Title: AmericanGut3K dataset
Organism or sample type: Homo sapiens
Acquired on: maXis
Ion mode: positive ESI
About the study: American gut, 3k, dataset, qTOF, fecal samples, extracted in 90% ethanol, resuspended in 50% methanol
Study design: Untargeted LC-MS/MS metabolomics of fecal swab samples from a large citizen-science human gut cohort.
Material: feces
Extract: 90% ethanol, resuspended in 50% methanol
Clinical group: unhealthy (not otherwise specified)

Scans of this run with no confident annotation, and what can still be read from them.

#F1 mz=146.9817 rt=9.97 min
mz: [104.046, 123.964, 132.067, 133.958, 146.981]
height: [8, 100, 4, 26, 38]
Reads as inorganic or metal-containing ion. Estimated probability 0.80.

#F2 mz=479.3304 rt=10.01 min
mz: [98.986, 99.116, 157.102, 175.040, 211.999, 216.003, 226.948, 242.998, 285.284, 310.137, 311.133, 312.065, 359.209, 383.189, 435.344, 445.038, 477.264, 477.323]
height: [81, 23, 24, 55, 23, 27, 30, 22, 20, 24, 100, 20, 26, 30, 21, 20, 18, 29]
By mass alone: 157.102 C12H13+, 99.116 C7H15+. No formula scored well. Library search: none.

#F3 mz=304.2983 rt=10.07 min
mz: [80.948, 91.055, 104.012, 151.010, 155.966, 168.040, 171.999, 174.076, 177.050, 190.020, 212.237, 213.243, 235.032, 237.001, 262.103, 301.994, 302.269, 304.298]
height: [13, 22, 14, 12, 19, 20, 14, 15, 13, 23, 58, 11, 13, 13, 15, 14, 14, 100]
Best ion formula, uncertain: C21H38N+.

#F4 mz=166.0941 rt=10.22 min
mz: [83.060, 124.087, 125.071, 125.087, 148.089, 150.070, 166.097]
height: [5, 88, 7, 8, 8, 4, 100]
By mass alone: 83.060 C4H7N2+. No formula scored well. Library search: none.

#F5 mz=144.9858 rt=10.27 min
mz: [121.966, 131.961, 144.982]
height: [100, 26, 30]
Best ion formula, uncertain: C5H2N2NaS+. Much of the strong signal is not assigned to this ion.

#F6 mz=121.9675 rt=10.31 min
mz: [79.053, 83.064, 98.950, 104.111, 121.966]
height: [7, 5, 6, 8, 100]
Reads as inorganic or metal-containing ion. This scan alone may not settle the call. Estimated probability 0.58.

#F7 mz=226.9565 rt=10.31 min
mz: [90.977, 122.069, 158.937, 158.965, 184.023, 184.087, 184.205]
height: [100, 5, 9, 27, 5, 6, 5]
Reads as inorganic or metal-containing ion. This scan alone may not settle the call. Estimated probability 0.78.

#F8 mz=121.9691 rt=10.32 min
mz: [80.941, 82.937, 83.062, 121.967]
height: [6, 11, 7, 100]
Reads as inorganic or metal-containing ion. This scan alone may not settle the call. Estimated probability 0.60.

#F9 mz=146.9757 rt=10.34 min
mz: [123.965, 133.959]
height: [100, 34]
Reads as inorganic or metal-containing ion. Estimated probability 0.80.

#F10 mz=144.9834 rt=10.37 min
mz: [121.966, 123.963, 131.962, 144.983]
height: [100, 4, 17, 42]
Best ion formula, uncertain: C5H2N2NaS+. This scan alone may not settle the call. Much of the strong signal is not assigned to this ion.

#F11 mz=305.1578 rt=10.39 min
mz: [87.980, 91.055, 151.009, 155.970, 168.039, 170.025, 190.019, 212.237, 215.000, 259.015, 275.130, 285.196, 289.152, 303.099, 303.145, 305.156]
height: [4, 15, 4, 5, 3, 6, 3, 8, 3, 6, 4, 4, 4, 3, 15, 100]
By mass alone: 168.039 C6H6N3O3+, 91.055 C7H7+. Commonly read as 91.055 (benzyl or tropylium), though other structures fit. No formula scored well. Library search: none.

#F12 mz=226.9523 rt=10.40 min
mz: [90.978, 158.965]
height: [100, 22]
Likely salt cluster ion: C3H3O6Na4+. Estimated probability 0.97.

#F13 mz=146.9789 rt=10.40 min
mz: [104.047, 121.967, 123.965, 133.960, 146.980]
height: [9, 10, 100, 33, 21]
Reads as inorganic or metal-containing ion. Estimated probability 0.80.

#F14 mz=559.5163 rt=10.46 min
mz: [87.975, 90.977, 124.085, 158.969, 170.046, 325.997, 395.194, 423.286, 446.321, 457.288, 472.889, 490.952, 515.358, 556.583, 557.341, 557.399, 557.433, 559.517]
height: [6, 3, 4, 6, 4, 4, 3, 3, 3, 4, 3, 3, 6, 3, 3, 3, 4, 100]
Best ion formula, uncertain: C34H68N2NaO2+. Another ion of the same compound would help confirm this.

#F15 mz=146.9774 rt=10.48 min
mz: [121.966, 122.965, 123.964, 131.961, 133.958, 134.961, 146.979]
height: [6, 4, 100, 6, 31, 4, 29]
Reads as inorganic or metal-containing ion. Estimated probability 0.80.

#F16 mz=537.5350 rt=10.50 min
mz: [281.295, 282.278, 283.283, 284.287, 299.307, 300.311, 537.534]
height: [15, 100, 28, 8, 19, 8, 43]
Likely formula C34H68N2O2 ([M+H]+, ion C34H69N2O2+). This scan alone may not settle the call. Estimated probability 0.93.
Peak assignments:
  537.534: C34H69N2O2+ precursor
  282.278: C18H36NO+
  281.295: C18H37N2+
Possible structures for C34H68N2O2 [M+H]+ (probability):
  N-[2-(hexadecanoylamino)ethyl]hexadecanamide, CCCCCCCCCCCCCCCC(=O)NCCNC(=O)CCCCCCCCCCCCCCC (0.45)
  something else (0.55)
